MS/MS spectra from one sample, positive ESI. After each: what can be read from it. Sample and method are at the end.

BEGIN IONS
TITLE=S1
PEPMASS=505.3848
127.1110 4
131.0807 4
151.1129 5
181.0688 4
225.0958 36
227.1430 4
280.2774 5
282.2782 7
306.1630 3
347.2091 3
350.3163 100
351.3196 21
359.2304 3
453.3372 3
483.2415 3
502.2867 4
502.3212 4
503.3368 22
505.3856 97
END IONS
Formula candidates: C26H53N2O7+ (score 0.12, explains 46%). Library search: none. Retention time: 5.4 min.

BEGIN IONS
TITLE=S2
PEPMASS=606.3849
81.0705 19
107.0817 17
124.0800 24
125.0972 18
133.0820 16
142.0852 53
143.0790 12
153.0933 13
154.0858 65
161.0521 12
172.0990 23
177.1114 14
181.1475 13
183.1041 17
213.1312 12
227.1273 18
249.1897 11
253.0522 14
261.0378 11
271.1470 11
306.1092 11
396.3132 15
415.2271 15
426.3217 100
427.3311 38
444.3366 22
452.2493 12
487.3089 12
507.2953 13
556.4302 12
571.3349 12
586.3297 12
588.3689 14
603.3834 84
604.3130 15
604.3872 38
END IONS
Precursor loses C6H12O6 to 426.3217. Fragments with one fitting formula: 154.0858 C8H12NO2+, 107.0817 C3H11N2O2+. Formula: undetermined. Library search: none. Retention time: 5.3 min.

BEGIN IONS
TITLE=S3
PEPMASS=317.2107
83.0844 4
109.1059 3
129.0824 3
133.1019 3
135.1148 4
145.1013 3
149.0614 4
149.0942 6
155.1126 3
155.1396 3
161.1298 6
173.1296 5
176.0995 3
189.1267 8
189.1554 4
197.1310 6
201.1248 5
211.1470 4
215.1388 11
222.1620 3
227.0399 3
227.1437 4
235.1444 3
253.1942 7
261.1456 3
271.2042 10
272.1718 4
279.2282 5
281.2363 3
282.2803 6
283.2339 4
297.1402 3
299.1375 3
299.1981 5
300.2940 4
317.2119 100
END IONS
Ion C20H29O3+, likely [M+H]+ of C20H28O3; structure open. Retention time: 5.3 min.

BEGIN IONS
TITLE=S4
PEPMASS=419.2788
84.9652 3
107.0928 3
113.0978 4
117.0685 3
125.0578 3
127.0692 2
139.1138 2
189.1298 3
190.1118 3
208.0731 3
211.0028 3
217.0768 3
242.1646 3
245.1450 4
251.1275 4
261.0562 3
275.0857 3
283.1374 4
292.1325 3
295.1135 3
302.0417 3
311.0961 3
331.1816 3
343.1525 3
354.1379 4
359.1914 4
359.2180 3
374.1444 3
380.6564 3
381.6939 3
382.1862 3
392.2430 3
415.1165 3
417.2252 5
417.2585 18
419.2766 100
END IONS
Composition C25H39O5+; not identified further. A better scan would help confirm this. Retention time: 5.3 min.

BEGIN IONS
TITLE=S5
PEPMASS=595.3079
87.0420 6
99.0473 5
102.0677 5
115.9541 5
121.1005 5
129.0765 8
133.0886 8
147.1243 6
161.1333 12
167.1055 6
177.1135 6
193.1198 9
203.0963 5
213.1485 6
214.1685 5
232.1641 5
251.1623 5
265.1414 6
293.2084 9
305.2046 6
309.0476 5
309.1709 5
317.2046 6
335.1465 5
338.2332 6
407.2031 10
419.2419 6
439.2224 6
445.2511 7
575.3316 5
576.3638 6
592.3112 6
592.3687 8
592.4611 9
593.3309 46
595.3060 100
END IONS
Fragments with one fitting formula: 147.1243 C5H15N4O+, 121.1005 C9H13+. Formula: undetermined. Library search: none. Retention time: 5.2 min.

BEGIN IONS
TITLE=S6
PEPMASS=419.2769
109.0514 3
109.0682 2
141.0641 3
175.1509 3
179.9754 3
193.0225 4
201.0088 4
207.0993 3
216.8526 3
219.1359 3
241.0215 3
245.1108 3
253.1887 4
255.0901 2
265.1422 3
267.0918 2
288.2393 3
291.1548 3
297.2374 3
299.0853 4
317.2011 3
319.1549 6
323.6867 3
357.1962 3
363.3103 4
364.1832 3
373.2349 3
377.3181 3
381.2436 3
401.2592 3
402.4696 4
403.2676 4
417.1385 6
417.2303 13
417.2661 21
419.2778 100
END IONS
Ion formula probably C25H39O5+. A better scan would help confirm this. Retention time: 5.2 min.

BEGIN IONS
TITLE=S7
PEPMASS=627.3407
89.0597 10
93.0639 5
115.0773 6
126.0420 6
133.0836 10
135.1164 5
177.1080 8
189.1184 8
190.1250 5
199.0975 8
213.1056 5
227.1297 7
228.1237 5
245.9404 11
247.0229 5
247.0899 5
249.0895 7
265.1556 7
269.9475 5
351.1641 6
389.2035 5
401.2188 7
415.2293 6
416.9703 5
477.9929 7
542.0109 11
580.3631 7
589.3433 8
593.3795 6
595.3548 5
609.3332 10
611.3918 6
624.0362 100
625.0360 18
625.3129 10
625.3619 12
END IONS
Fragments with one fitting formula: 135.1164 C10H15+, 89.0597 C4H9O2+. Formula: undetermined. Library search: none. Retention time: 5.3 min.

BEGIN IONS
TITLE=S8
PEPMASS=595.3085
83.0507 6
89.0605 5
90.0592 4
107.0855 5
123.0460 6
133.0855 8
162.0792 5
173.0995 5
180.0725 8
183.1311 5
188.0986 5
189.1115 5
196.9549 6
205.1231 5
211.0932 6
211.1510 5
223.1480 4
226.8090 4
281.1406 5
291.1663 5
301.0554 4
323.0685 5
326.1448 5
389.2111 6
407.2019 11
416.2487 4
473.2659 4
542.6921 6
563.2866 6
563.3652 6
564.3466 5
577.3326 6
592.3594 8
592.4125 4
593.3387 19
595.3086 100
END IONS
Ion formula probably C30H44N4NaO7+. Another ion of the same compound would help confirm this. Retention time: 5.2 min.
